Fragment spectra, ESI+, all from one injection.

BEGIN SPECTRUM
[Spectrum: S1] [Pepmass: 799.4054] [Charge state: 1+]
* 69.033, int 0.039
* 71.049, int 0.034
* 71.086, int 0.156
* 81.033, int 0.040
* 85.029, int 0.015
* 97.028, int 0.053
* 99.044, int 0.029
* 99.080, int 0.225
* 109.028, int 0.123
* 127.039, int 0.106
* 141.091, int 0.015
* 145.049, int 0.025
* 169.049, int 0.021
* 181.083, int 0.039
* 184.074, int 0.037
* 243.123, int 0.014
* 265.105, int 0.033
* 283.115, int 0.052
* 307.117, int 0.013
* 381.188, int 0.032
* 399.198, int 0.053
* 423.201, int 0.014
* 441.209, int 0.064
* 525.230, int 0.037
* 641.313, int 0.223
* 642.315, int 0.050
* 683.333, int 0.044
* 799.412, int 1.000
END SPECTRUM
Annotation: Tentative composition C38H64NaO16+. Estimated probability 0.63. Elutes at 436 s.
Assigned peaks: 799.412 C38H64NaO16+ (precursor) | 641.313 C30H50NaO13+ | 525.230 C24H38NaO11+ | 441.209 C20H34NaO9+ | 423.201 C22H31O8+ | 399.198 C18H32NaO8+ | 381.188 C18H30NaO7+ | 307.117 C16H19O6+ | 283.115 C12H20NaO6+ | 265.105 C12H18NaO5+ | 243.123 C12H19O5+ | 184.074 C9H12O4+• | 181.083 C8H14NaO3+ | 169.049 C8H9O4+ | 145.049 C6H9O4+ | 141.091 C8H13O2+ | 127.039 C6H7O3+ | 109.028 C6H5O2+ | 99.080 C6H11O+ | 99.044 C5H7O2+ | 97.028 C5H5O2+ | 85.029 C4H5O2+ | 81.033 C5H5O+ | 71.086 C5H11+ | 71.049 C4H7O+ | 69.033 C4H5O+

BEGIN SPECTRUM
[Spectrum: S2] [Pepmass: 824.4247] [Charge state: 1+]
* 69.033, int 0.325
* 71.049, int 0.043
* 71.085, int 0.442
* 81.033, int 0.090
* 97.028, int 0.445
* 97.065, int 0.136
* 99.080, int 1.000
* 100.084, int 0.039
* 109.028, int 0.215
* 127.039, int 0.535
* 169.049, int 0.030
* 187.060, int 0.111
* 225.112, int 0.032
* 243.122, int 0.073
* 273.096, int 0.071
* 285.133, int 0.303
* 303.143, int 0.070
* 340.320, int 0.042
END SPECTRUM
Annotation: Tentative composition C38H66NO18+. Estimated probability 0.51. Elutes at 433 s.
Assigned peaks: 340.320 C21H42NO2+ | 303.143 C14H23O7+ | 285.133 C14H21O6+ | 273.096 C12H17O7+ | 243.122 C12H19O5+ | 187.060 C8H11O5+ | 127.039 C6H7O3+ | 109.028 C6H5O2+ | 99.080 C6H11O+ | 97.065 C6H9O+ | 97.028 C5H5O2+ | 81.033 C5H5O+ | 71.085 C5H11+ | 71.049 C4H7O+ | 69.033 C4H5O+

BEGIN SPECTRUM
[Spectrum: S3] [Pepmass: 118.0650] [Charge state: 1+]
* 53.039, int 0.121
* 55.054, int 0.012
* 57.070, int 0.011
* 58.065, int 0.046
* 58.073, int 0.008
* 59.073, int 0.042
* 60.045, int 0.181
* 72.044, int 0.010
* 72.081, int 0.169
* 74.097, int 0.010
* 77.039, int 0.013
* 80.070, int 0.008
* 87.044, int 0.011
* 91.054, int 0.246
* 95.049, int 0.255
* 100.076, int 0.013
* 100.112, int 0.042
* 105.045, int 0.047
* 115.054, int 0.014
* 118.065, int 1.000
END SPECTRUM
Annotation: Tentative composition C8H8N+. Elutes at 435 s.

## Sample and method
Organism or sample type: Alternaria
MS platform: Q Exactive
Study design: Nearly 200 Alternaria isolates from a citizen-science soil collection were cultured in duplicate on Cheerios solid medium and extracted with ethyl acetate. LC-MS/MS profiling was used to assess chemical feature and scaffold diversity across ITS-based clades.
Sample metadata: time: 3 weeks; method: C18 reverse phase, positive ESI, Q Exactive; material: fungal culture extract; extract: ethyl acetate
Data set: Chemical and Genetic Fungal Diversity
